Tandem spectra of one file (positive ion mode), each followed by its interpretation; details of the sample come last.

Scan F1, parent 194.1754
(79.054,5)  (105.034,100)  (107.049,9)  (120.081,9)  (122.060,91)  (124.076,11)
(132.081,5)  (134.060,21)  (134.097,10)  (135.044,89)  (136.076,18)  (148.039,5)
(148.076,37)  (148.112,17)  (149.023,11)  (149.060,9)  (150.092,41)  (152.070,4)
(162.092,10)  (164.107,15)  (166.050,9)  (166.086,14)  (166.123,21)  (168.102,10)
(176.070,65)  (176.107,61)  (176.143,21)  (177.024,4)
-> No annotation. RT 187 s.

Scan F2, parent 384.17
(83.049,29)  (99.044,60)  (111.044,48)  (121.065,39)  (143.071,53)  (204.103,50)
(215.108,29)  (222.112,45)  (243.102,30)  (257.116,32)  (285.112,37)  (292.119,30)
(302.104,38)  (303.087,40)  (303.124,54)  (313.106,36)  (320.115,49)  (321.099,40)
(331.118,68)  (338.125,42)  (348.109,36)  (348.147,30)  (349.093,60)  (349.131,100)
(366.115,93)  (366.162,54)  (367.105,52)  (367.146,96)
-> By mass alone: 143.071 C7H11O3+, 121.065 C8H9O+, 111.044 C6H7O2+, 99.044 C5H7O2+, 83.049 C5H7O+. RT 185 s.

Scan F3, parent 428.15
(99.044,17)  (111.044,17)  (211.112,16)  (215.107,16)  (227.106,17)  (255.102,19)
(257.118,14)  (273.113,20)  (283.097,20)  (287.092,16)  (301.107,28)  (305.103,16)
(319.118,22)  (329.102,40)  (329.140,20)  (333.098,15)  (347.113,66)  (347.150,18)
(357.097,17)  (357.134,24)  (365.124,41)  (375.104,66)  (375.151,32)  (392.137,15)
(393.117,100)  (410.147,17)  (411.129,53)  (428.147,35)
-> By mass alone: 111.044 C6H7O2+, 99.044 C5H7O2+. RT 186 s.

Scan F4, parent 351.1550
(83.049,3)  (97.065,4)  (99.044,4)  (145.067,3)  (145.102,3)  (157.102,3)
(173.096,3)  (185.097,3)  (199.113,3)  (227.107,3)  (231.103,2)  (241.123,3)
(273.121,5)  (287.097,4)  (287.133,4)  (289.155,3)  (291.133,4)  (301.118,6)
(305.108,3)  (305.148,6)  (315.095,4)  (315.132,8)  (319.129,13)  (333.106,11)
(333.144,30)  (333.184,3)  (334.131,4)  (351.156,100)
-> By mass alone: 157.102 C12H13+, 145.102 C11H13+, 99.044 C5H7O2+, 97.065 C6H9O+, 83.049 C5H7O+. RT 187 s.

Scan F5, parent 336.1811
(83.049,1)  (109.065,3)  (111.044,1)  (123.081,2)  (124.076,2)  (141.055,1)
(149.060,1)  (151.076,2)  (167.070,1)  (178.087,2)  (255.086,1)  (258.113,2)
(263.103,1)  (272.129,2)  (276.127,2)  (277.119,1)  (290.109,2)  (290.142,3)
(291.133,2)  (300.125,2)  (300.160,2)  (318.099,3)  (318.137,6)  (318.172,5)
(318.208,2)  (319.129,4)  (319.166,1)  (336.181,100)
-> By mass alone: 141.055 C7H9O3+, 124.076 C7H10NO+, 123.081 C8H11O+, 111.044 C6H7O2+, 109.065 C7H9O+, 83.049 C5H7O+. RT 183 s.

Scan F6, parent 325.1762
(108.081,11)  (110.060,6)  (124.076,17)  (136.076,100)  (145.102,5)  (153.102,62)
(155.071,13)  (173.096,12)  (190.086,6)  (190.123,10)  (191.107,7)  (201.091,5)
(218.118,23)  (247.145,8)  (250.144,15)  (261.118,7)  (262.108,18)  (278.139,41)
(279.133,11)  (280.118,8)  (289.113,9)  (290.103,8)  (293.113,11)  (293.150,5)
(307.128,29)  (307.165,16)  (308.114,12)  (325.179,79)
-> By mass alone: 155.071 C8H11O3+, 153.102 C8H13N2O+, 145.102 C11H13+, 136.076 C8H10NO+, 124.076 C7H10NO+, 110.060 C6H8NO+, 108.081 C7H10N+. RT 182 s.

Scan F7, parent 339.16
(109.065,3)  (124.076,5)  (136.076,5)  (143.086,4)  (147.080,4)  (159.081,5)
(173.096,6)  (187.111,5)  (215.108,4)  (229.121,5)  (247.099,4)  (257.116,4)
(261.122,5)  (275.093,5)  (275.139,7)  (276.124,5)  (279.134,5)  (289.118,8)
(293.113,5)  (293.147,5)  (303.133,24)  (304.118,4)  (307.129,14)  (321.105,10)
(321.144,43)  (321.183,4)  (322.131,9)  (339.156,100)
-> Reads as calcium adduct ion (CaC15H27N2O4+). Confidence 0.58. RT 185 s.

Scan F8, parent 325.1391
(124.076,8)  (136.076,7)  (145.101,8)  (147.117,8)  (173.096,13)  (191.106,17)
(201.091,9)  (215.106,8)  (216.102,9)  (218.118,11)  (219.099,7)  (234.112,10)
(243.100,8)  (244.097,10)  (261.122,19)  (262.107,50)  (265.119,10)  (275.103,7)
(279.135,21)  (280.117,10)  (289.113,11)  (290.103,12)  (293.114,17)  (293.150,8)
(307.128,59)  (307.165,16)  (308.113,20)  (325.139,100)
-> By mass alone: 145.101 C11H13+, 136.076 C8H10NO+, 124.076 C7H10NO+. RT 186 s.

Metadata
Source given for the study: environmental samples
Acquired on: Q Exactive
Sample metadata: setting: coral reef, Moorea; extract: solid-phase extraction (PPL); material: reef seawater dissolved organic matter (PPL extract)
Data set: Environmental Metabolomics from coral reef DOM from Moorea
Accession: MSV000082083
